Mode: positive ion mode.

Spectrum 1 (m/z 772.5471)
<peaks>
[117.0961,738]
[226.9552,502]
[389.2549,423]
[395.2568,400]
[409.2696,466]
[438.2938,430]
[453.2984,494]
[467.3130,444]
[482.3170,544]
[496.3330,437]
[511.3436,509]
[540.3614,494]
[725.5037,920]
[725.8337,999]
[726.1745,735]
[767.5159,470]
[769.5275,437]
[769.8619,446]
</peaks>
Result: Formula: undetermined. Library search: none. tR 11.7 min.

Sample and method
Organism or sample type: Mus musculus
Acquired on: impact
Run details: method: LC-MS C18 positive ESI, maXis Impact; extract: 50% methanol; health: Chagas disease (infected); material: feces; infection phase: post; treatment: Trypanosoma cruzi infection (CL+Luc); time: day 3 post-infection; latitude and longitude as deposited: 32.84 N, 117.26 W
